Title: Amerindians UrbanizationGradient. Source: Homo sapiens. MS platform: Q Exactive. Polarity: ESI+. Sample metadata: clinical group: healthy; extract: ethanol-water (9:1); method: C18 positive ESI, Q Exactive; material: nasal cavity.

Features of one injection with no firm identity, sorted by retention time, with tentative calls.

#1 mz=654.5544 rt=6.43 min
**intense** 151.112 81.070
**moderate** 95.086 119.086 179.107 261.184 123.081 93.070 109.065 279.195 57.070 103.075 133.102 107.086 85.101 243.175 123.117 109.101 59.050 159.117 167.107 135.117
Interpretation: Likely formula C35H72O9 ([M+NH4]+, ion C35H76NO9+). This scan alone may not settle the call. Estimated probability 0.84.
Candidates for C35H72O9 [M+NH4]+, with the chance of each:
- 30% CCCCCCCCCCCCCCCCCCOCCOCCOCCOCCOCCOCCOCCOCCOC
- 70% none of these
Peak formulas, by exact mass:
- m/z 279.195 C17H27O3+
- m/z 261.184 C17H25O2+
- m/z 243.175 C17H23O+
- m/z 179.107 C11H15O2+
- m/z 167.107 C10H15O2+
- m/z 159.117 C12H15+
- m/z 151.112 C10H15O+
- m/z 135.117 C10H15+
- m/z 123.117 C9H15+
- m/z 119.086 C9H11+
- m/z 109.101 C8H13+
- m/z 109.065 C7H9O+
- m/z 107.086 C8H11+
- m/z 103.075 C5H11O2+
- m/z 95.086 C7H11+
- m/z 93.070 C7H9+
- m/z 85.101 C6H13+
- m/z 81.070 C6H9+
- m/z 59.050 C3H7O+
- m/z 57.070 C4H9+

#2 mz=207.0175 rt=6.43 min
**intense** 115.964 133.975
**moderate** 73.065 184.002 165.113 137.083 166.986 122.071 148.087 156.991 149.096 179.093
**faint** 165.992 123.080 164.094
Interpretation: Likely inorganic or metal-containing ion. This scan alone may not settle the call. Estimated probability 0.78.

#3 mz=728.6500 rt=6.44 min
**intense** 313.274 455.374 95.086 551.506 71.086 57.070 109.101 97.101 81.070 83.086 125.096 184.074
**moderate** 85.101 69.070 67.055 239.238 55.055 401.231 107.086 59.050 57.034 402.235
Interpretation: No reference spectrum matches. No confident formula. Low-mass fragments fit 109.101 C8H13+, 107.086 C8H11+, 97.101 C7H13+, 95.086 C7H11+, 85.101 C6H13+, 83.086 C6H11+, 81.070 C6H9+, 71.086 C5H11+, 69.070 C5H9+, 67.055 C5H7+, 59.050 C3H7O+, 57.070 C4H9+, 57.034 C3H5O+, 55.055 C4H7+.

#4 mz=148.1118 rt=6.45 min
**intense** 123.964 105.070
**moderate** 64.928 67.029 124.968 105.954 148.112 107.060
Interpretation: The ion is C10H14N+. This scan alone may not settle the call. Much of the strong signal is not assigned to this ion.

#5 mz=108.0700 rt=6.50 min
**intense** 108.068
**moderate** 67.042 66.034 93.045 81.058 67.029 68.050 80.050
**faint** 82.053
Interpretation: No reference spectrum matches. No confident formula. Low-mass fragments fit 93.045 C5H5N2+, 80.050 C5H6N+, 68.050 C4H6N+, 67.029 C3H3N2+, 66.034 C4H4N+.

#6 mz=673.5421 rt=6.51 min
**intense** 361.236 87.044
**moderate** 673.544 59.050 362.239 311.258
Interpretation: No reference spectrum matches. No confident formula. Low-mass fragments fit 87.044 C4H7O2+, 59.050 C3H7O+.

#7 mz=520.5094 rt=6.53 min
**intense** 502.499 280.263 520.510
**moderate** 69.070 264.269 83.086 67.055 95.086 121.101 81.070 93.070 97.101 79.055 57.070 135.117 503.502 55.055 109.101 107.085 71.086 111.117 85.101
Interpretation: Likely formula C34H67NO3 ([M+H-H2O]+, ion C34H66NO2+). Estimated probability 0.92.
Peak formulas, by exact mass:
- m/z 520.510 C34H66NO2+ (precursor)
- m/z 502.499 C34H64NO+
- m/z 280.263 C18H34NO+
- m/z 264.269 C18H34N+
- m/z 135.117 C10H15+
- m/z 111.117 C8H15+
- m/z 109.101 C8H13+
- m/z 107.085 C8H11+
- m/z 97.101 C7H13+
- m/z 95.086 C7H11+
- m/z 93.070 C7H9+
- m/z 85.101 C6H13+
- m/z 83.086 C6H11+
- m/z 81.070 C6H9+
- m/z 79.055 C6H7+
- m/z 71.086 C5H11+
- m/z 69.070 C5H9+
- m/z 67.055 C5H7+
- m/z 57.070 C4H9+
- m/z 55.055 C4H7+

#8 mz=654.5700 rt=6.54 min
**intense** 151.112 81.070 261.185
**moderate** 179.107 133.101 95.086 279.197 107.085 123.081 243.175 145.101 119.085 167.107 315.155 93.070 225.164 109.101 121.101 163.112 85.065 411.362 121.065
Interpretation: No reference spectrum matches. Tentative formulas, best first: C39H76NO6+ (96% of fragment height). Low-mass fragments fit 163.112 C11H15O+, 151.112 C10H15O+, 145.101 C11H13+, 121.065 C8H9O+, 119.085 C9H11+, 109.101 C8H13+, 107.085 C8H11+, 95.086 C7H11+, 93.070 C7H9+, 85.065 C5H9O+, 81.070 C6H9+.

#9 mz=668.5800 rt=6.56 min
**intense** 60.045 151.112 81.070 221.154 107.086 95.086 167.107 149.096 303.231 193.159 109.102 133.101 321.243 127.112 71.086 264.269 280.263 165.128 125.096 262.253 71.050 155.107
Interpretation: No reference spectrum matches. Tentative formulas, best first: C40H78NO6+ (100% of fragment height). Under C40H78NO6+: assigned ions: 321.243 C20H33O3+, 303.231 C20H31O2+, 280.263 C18H34NO+, 264.269 C18H34N+, 262.253 C18H32N+, 221.154 C14H21O2+, 193.159 C13H21O+, 167.107 C10H15O2+, 165.128 C11H17O+, 155.107 C9H15O2+, 151.112 C10H15O+, 149.096 C10H13O+, 127.112 C8H15O+, 109.102 C8H13+, 107.086 C8H11+, 95.086 C7H11+, 81.070 C6H9+, 71.086 C5H11+, 71.050 C4H7O+.

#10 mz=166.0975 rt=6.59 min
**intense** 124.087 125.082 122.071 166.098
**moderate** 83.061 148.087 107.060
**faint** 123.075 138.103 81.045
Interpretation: Likely formula C8H11N3O ([M+H]+, ion C8H12N3O+). Estimated probability 0.88.
Candidates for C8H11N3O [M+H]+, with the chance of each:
- 5% N-[(2-methylpyrimidin-4-yl)methyl]acetamide, CC(=O)NCc1ccnc(C)n1
- 5% CC(=O)Cc1cnc(C)nc1N (in silico)
- 3% Cc1ncc(CCC=O)c(N)n1 (in silico)
- 87% none of these
Peak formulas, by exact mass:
- m/z 166.098 C8H12N3O+ (precursor)
- m/z 148.087 C8H10N3+
- m/z 138.103 C7H12N3+
- m/z 124.087 C6H10N3+
- m/z 122.071 C6H8N3+
- m/z 107.060 C6H7N2+
- m/z 83.061 C4H7N2+
- m/z 81.045 C4H5N2+

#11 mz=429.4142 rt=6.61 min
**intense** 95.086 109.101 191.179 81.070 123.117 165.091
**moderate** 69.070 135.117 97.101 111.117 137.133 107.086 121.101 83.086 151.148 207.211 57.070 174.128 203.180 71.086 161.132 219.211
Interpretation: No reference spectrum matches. No confident formula. Low-mass fragments fit 174.128 C12H16N+, 161.132 C12H17+, 151.148 C11H19+, 137.133 C10H17+, 135.117 C10H15+, 123.117 C9H15+, 111.117 C8H15+, 109.101 C8H13+, 107.086 C8H11+, 97.101 C7H13+, 95.086 C7H11+, 83.086 C6H11+, 81.070 C6H9+, 71.086 C5H11+, 69.070 C5H9+, 57.070 C4H9+.

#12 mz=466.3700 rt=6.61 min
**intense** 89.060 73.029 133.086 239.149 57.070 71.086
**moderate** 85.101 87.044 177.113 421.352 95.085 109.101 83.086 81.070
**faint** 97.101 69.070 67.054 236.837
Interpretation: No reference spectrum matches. No confident formula. Low-mass fragments fit 109.101 C8H13+, 95.085 C7H11+, 89.060 C4H9O2+, 87.044 C4H7O2+, 85.101 C6H13+, 83.086 C6H11+, 81.070 C6H9+, 73.029 C3H5O2+, 71.086 C5H11+, 57.070 C4H9+.

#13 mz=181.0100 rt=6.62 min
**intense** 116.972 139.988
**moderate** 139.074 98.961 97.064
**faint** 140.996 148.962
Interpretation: Likely inorganic or metal-containing ion. This scan alone may not settle the call. Estimated probability 0.78.

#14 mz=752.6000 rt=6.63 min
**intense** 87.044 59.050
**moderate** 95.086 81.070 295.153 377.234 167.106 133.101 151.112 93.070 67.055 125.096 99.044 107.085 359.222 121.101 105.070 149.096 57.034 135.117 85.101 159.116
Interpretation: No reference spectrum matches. Tentative formulas, best first: C44H82NO8+ (100% of fragment height). Low-mass fragments fit 159.116 C12H15+, 151.112 C10H15O+, 149.096 C10H13O+, 135.117 C10H15+, 107.085 C8H11+, 105.070 C8H9+, 99.044 C5H7O2+, 95.086 C7H11+, 93.070 C7H9+, 87.044 C4H7O2+, 85.101 C6H13+, 81.070 C6H9+, 67.055 C5H7+, 59.050 C3H7O+, 57.034 C3H5O+.

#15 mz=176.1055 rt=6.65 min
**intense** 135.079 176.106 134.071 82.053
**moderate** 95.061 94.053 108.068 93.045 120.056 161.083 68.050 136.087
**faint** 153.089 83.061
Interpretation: Best ion formula, uncertain: C9H15NNaO+. This ion alone may not settle the call.

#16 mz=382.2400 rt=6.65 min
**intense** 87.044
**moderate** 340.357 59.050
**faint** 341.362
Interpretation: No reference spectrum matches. Tentative formulas, best first: C21H36NO3S+ (65% of fragment height). Low-mass fragments fit 87.044 C4H7O2+, 59.050 C3H7O+.

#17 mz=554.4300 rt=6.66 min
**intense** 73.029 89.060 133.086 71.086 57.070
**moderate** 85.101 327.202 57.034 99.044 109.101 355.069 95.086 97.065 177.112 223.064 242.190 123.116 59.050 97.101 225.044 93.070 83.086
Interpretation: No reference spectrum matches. No confident formula. Low-mass fragments fit 123.116 C9H15+, 109.101 C8H13+, 97.101 C7H13+, 97.065 C6H9O+, 95.086 C7H11+, 93.070 C7H9+, 89.060 C4H9O2+, 85.101 C6H13+, 83.086 C6H11+, 73.029 C3H5O2+, 71.086 C5H11+, 59.050 C3H7O+, 57.070 C4H9+, 57.034 C3H5O+.

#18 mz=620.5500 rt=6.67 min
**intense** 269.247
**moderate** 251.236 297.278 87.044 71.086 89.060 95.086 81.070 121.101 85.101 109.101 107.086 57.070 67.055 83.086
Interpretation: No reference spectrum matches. No confident formula. Low-mass fragments fit 109.101 C8H13+, 107.086 C8H11+, 95.086 C7H11+, 89.060 C4H9O2+, 87.044 C4H7O2+, 85.101 C6H13+, 83.086 C6H11+, 81.070 C6H9+, 71.086 C5H11+, 67.055 C5H7+, 57.070 C4H9+.

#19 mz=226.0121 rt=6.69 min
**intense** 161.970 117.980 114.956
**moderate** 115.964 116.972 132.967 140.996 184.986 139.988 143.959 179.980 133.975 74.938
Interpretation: Likely inorganic or metal-containing ion. Estimated probability 0.80.

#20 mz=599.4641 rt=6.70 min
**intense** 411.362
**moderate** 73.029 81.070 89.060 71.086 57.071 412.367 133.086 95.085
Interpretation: Likely formula C38H62O5 ([M+H]+, ion C38H63O5+). Estimated probability 0.76.
Candidates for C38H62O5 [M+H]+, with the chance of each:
- 13% CCC(CCC(C)C1CCC2C3C(=O)C=C4CC(OC(=O)CCCCCCCC(=O)O)CCC4(C)C3CCC12C)C(C)C (in silico)
- 6% CCCCCCCCCCCCC=CC12C(=O)OC3(C)OC4(C)OC(=O)C(=CC1CCCCCCCCCCCC)C4C32
- 81% none of these
Peak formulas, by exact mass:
- m/z 411.362 C29H47O+
- m/z 95.085 C7H11+
- m/z 81.070 C6H9+
- m/z 73.029 C3H5O2+
- m/z 71.086 C5H11+
- m/z 57.071 C4H9+

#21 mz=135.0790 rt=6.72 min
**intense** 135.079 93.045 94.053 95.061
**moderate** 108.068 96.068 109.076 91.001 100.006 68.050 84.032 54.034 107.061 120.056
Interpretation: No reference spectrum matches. No confident formula. Mass differences fit HCN to 108.068. Low-mass fragments fit 107.061 C6H7N2+, 95.061 C5H7N2+, 93.045 C5H5N2+, 68.050 C4H6N+.

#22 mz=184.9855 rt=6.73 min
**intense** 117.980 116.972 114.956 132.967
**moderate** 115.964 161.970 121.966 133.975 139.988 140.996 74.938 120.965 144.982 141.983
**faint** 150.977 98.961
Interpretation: Likely inorganic or metal-containing ion. Estimated probability 0.80.
